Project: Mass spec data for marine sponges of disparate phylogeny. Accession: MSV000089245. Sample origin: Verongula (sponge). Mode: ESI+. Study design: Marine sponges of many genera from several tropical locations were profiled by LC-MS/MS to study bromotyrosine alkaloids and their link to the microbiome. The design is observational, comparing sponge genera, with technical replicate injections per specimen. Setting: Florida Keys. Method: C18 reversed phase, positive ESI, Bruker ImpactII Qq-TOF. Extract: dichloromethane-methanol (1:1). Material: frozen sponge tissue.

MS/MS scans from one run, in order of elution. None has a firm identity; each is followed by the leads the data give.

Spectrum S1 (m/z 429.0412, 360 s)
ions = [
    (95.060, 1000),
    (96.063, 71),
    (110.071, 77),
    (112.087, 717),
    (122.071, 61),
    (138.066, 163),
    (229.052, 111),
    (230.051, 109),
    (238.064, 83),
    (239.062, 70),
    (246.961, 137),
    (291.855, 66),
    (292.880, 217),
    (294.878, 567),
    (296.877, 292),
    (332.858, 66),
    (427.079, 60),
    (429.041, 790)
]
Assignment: Low-mass fragments fit 122.071 C6H8N3+, 112.087 C5H10N3+, 110.071 C5H8N3+, 95.060 C5H7N2+.

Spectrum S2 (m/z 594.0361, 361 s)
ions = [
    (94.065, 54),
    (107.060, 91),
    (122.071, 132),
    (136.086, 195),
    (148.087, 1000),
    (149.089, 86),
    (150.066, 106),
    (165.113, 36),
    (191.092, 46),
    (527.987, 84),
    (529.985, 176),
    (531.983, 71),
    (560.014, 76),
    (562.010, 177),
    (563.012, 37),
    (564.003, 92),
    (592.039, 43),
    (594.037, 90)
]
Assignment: Neutral losses: CH4O to 562.010. Candidate ion formulas, none certain: C25H15BrF2N7O4+ 0.50; C17H14F2N7O13S+ 0.49. If right, neutral C25H14BrF2N7O4, [M+H]+. Assuming C25H15BrF2N7O4+: fragments: 562.010 C24H11BrF2N7O3+, 560.014 C24H12BrFN7O4+, 150.066 C7H8N3O+, 122.071 C6H8N3+, 107.060 C6H7N2+, 94.065 C6H8N+.

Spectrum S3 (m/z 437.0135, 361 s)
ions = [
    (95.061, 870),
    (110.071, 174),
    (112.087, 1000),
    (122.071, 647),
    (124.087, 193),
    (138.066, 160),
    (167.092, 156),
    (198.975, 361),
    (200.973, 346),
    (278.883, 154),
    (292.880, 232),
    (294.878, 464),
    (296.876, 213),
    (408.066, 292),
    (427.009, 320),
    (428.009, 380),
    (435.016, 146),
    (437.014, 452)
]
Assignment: Low-mass fragments fit 138.066 C6H8N3O+, 124.087 C6H10N3+, 122.071 C6H8N3+, 112.087 C5H10N3+, 110.071 C5H8N3+, 95.061 C5H7N2+. Commonly read as 110.071 (histidine immonium), though other structures fit.

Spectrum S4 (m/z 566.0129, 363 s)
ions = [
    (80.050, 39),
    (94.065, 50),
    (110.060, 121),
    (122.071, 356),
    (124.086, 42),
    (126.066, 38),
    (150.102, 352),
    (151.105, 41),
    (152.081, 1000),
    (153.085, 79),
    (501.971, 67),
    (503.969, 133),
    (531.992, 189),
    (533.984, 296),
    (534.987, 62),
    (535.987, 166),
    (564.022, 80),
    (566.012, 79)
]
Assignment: Candidate ion formulas, none certain: C18H12F3KN7O7S+ 0.52. If right, neutral C18H12F3N7O7S, [M+K]+. Assuming C18H12F3KN7O7S+: main product ions: 533.984 C17H8F3KN7O6S+, 531.992 C17H9F2KN7O7S+, 124.086 C6H10N3+, 122.071 C6H8N3+, 110.060 C6H8NO+, 94.065 C6H8N+.

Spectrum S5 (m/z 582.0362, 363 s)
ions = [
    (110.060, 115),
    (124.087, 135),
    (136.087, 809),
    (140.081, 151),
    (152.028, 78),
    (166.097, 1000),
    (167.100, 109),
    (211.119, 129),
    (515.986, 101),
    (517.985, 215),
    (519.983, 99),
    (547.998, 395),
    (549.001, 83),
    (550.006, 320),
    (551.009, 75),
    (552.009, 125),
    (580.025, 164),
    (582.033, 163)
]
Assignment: Low-mass fragments fit 140.081 C6H10N3O+, 136.087 C7H10N3+, 124.087 C6H10N3+, 110.060 C6H8NO+.

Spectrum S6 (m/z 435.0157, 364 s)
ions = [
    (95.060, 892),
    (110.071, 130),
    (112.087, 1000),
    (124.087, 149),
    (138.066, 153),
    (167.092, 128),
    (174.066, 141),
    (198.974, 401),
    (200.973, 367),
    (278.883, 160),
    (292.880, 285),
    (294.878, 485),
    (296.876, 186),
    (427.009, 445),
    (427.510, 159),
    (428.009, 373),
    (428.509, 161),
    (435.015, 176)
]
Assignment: Low-mass fragments fit 138.066 C6H8N3O+, 124.087 C6H10N3+, 112.087 C5H10N3+, 110.071 C5H8N3+, 95.060 C5H7N2+.

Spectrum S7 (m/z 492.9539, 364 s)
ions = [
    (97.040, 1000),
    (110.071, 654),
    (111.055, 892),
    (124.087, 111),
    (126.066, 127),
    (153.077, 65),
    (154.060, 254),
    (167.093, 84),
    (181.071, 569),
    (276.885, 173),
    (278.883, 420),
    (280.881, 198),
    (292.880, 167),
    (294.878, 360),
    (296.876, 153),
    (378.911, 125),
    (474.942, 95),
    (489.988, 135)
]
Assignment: Low-mass fragments fit 124.087 C6H10N3+, 111.055 C5H7N2O+, 110.071 C5H8N3+, 97.040 C4H5N2O+. Commonly read as 110.071 (histidine immonium), though other structures fit.

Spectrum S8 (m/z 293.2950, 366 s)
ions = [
    (72.081, 175, "C4H10N+"),
    (84.081, 149, "C5H10N+"),
    (110.072, 54),
    (197.967, 69),
    (199.966, 53),
    (219.039, 44),
    (280.016, 92),
    (293.295, 1000, "C19H37N2+ precursor")
]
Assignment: Tentative composition C19H37N2+. Estimated probability 0.50.
